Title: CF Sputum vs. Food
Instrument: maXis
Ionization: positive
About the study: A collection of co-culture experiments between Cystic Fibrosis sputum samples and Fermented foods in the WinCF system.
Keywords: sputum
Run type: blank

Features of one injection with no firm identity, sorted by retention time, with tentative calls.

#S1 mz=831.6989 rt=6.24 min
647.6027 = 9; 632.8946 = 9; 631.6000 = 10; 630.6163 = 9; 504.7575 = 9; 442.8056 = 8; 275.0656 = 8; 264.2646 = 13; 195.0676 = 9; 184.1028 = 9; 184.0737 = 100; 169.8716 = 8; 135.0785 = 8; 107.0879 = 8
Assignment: Best ion formula, uncertain: C47H96N2O7P+. A better scan would help confirm this. Confidence 0.71.

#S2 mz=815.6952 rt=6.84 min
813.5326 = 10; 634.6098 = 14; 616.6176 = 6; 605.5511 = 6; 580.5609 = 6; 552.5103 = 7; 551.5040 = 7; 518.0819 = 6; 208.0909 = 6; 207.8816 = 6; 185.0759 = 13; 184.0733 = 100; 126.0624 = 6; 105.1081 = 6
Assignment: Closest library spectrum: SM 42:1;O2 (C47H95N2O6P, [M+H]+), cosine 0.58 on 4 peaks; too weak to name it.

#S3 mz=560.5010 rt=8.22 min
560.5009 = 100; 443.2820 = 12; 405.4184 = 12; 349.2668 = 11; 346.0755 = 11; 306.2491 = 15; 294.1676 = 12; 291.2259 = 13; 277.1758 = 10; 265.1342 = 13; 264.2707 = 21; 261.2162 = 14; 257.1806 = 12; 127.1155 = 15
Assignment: Composition C34H67NNaO3+; not identified further. This ion alone may not settle the call.

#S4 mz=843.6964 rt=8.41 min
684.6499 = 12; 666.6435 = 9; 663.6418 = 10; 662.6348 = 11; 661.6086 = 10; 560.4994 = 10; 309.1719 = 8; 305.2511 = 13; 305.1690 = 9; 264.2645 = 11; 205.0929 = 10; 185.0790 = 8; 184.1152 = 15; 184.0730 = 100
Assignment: Tentatively the lipid LPC 40:3 (C48H92NO7P, [M+NH4]+). Confidence 0.57.

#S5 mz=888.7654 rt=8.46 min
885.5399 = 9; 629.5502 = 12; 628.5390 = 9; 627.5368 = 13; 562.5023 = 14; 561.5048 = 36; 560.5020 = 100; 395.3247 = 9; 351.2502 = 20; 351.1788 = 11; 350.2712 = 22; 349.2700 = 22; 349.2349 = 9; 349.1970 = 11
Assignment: Unassigned.

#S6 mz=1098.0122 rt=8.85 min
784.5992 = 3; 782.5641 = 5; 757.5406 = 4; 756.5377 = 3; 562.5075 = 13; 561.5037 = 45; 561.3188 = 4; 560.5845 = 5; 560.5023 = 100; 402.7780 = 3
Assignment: Best ion formula, uncertain: C68H134N2NaO6+. This ion alone may not settle the call. Some main peaks are unassigned, so the spectrum may be mixed.

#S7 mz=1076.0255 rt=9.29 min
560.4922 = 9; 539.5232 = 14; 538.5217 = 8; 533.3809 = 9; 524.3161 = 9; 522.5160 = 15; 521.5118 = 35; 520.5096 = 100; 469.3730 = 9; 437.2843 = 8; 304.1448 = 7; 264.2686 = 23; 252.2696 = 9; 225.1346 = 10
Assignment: Best ion formula, uncertain: C68H135N2O6+. This ion alone may not settle the call. Some main peaks are unassigned, so the spectrum may be mixed.

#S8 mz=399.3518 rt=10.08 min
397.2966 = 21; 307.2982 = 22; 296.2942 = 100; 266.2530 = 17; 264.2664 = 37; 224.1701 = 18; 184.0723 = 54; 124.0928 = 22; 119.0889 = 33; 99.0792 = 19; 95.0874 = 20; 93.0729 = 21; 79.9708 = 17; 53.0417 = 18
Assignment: No annotation.

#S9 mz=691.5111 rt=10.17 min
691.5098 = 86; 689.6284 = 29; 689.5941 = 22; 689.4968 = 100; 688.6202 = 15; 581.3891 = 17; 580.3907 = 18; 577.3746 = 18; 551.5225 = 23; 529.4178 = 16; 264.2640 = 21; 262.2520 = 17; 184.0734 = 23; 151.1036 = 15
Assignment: Not annotated.

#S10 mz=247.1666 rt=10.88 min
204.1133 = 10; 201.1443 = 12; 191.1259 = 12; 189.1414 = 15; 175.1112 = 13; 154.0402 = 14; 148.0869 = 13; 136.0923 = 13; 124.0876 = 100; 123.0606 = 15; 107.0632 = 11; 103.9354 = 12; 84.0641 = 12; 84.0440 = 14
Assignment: Main product ions: 148.0869 C8H10N3+, 124.0876 C6H10N3+. Best ion formula, uncertain: C12H19N6+. Confidence 0.85.

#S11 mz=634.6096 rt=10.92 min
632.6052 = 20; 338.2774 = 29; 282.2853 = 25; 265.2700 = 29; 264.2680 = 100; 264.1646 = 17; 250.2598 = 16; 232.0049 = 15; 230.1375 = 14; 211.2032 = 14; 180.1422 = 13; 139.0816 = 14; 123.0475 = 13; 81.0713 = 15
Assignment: Best ion formula, uncertain: C41H80NO3+. A better scan would help confirm this. Some main peaks are unassigned, so the spectrum may be mixed.

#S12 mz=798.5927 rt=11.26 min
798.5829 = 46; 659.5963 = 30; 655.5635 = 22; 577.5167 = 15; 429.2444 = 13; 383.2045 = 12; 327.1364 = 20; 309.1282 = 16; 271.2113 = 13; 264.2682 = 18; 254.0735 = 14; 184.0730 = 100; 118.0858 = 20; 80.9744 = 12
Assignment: Fragments with one fitting formula: 118.0858 C5H12NO2+.

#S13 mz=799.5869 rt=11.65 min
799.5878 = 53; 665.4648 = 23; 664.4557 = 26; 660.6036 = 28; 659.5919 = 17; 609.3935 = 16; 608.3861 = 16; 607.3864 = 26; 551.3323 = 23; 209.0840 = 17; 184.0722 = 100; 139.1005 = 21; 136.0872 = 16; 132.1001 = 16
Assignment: Fragments with one fitting formula: 136.0872 C7H10N3+.

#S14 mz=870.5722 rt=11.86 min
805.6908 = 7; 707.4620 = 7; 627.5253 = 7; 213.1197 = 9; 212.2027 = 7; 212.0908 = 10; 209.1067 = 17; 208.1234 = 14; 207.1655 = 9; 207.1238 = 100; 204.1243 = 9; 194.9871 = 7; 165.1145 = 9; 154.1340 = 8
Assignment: Fragments with one fitting formula: 154.1340 C8H16N3+.

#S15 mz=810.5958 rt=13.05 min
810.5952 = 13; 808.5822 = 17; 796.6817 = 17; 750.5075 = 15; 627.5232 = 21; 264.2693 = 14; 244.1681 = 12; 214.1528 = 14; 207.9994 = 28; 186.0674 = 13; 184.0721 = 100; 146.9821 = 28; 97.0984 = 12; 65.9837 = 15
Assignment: Best ion formula, uncertain: C44H86NNaO8P+. This ion alone may not settle the call.
